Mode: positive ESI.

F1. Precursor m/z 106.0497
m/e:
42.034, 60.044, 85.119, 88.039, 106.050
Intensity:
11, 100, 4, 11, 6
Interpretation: Losses from the precursor: H2O to 88.039, CH2O2 to 60.044, CH2O2 + H2O to 42.034. Main product ions: 88.039 C3H6NO2+, 60.044 C2H6NO+, 42.034 C2H4N+. [M+H]+ of C3H7NO3; a weak lead is SERINE, NC(CO)C(=O)O or something close to it. Class: Carboxylic acids and derivatives. Elutes at 0.8 min. CE 50.
Possible structures for C3H7NO3 [M+H]+ (probability): SERINE, NC(CO)C(=O)O: 42%; other: 58%

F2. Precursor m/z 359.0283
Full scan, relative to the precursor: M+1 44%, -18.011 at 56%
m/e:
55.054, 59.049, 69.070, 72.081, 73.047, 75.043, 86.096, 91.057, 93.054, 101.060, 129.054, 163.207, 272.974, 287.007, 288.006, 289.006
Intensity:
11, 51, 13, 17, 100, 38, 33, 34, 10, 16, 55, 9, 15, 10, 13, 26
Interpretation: By mass alone: 129.054 C6H9O3+, 101.060 C5H9O2+, 86.096 C5H12N+, 72.081 C4H10N+, 69.070 C5H9+, 59.049 C3H7O+, 55.054 C4H7+. Possible markers: 86.096 (leucine or isoleucine immonium). Elutes at 0.8 min. CE 50.

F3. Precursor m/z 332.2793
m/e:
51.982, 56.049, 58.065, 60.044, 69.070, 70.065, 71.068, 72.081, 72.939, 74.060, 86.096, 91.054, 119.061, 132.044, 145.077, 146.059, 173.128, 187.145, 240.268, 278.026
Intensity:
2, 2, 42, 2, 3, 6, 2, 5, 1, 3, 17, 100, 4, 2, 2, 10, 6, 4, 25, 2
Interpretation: Ion formula C18H38NO4+; adduct and structure open. Class: Fatty Acyls. This scan alone may not settle the call. The spectrum may be mixed. Elutes at 0.8 min. CE 50.

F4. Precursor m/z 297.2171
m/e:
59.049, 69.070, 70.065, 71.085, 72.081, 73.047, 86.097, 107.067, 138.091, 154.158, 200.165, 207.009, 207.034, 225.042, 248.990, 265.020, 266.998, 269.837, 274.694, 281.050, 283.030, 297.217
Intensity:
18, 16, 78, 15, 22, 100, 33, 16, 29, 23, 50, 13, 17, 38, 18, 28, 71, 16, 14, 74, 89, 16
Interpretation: Ion formula probably C16H29N2O3+. Much of the strong signal is not assigned to this ion. The spectrum may be mixed. Elutes at 0.9 min. CE 50.

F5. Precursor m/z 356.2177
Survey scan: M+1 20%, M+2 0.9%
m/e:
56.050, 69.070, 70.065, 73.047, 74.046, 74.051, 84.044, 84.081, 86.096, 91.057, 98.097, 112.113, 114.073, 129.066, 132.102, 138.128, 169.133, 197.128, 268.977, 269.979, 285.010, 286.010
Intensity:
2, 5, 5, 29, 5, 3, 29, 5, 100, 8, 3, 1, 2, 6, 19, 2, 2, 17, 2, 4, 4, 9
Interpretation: Likely formula C17H29N3O5 ([M+H]+, ion C17H30N3O5+). Elutes at 0.9 min. CE 50.

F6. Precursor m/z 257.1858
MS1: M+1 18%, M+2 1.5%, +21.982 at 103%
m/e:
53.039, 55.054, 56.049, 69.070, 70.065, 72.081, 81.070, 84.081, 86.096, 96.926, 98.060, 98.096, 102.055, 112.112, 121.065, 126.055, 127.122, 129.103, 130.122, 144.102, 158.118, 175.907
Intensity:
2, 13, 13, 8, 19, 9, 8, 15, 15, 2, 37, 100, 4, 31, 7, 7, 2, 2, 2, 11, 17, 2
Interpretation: Likely formula C13H24N2O3 ([M+H]+, ion C13H25N2O3+). Class: Carboxylic acids and derivatives. Elutes at 0.9 min. CE 50.

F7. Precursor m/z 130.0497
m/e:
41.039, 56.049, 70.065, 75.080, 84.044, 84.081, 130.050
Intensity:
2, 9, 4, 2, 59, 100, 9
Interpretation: Losses from the precursor: CH2O2 to 84.044. Peaks explained: 84.044 C4H6NO+, 56.049 C3H6N+. Ion formula C5H8NO3+; adduct and structure open. Much of the strong signal is not assigned to this ion. Elutes at 1.2 min. CE 50.

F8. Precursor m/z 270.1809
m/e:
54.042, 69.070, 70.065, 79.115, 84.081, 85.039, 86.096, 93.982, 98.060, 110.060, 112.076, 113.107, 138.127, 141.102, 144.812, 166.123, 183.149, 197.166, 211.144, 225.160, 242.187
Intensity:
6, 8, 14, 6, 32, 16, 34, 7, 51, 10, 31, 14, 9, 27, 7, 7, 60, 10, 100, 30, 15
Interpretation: Main product ions: 211.144 C11H19N2O2+, 183.149 C10H19N2O+, 112.076 C6H10NO+, 98.060 C5H8NO+, 86.096 C5H12N+, 84.081 C5H10N+. Likely formula C13H23N3O3 ([M+H]+, ion C13H24N3O3+). Class: Carboxylic acids and derivatives. The spectrum may be mixed. Elutes at 1.3 min. CE 50.

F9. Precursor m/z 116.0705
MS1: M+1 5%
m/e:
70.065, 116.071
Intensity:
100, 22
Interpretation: Losses from the precursor: CH2O2 to 70.065. Best structure, with high confidence: Proline, O=C(O)C1CCCN1 (C5H9NO2, [M+H]+). Class: Carboxylic acids and derivatives. This scan alone may not settle the call. Elutes at 1.4 min. CE 50.
Possible structures for C5H9NO2 [M+H]+ (probability): Proline, O=C(O)C1CCCN1: 90%; other: 10%

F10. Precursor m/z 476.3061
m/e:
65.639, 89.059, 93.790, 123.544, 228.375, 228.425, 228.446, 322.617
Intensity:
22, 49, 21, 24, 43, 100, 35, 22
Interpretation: Ion formula probably C20H46NO11+. This scan alone may not settle the call. Much of the strong signal is not assigned to this ion. Elutes at 1.5 min. CE 50.

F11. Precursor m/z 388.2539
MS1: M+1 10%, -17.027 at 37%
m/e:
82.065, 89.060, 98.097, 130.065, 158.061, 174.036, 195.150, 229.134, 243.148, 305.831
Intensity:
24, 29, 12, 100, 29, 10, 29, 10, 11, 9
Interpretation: Main product ions: 158.061 C10H8NO+, 89.060 C4H9O2+. Ion formula probably C16H38NO9+. Elutes at 1.5 min. CE 50.

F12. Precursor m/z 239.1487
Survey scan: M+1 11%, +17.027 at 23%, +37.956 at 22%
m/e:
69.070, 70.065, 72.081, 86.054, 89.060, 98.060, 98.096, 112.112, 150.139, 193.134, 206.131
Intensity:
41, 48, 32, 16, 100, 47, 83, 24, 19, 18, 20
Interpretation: By mass alone: 112.112 C7H14N+, 98.096 C6H12N+, 98.060 C5H8NO+, 89.060 C4H9O2+, 72.081 C4H10N+, 70.065 C4H8N+. Possible markers: 89.060 (polyethylene glycol unit), 70.065 (proline immonium). Elutes at 1.5 min. CE 50.

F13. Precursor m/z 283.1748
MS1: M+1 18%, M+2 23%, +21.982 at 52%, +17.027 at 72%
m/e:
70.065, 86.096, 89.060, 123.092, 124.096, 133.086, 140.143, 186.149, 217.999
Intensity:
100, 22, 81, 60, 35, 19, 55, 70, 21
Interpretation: By mass alone: 140.143 C9H18N+, 133.086 C6H13O3+, 123.092 C7H11N2+, 89.060 C4H9O2+, 86.096 C5H12N+, 70.065 C4H8N+. Possible markers: 133.086 (polyethylene glycol unit), 89.060 (polyethylene glycol unit), 86.096 (leucine or isoleucine immonium). Elutes at 1.5 min. CE 50.

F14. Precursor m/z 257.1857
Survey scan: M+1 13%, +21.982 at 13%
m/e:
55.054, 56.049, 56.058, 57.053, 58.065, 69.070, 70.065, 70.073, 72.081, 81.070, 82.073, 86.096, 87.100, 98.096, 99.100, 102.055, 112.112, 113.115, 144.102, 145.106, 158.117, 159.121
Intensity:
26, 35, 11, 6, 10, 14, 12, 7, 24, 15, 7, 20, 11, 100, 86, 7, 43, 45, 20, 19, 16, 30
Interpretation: Likely formula C13H24N2O3 ([M+H]+, ion C13H25N2O3+). Class: Carboxylic acids and derivatives. Elutes at 1.5 min. CE 50.

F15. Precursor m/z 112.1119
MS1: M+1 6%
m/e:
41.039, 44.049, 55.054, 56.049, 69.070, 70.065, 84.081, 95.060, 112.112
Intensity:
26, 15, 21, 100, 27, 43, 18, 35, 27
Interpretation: Losses from the precursor: C2H4 to 84.081, C3H6 to 70.065, C4H8 to 56.049, C5H8 to 44.049. Likely formula C7H13N ([M+H]+, ion C7H14N+). Elutes at 1.5 min. CE 50.

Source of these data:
Instrument: Thermo Orbitrap Exploris 240
Run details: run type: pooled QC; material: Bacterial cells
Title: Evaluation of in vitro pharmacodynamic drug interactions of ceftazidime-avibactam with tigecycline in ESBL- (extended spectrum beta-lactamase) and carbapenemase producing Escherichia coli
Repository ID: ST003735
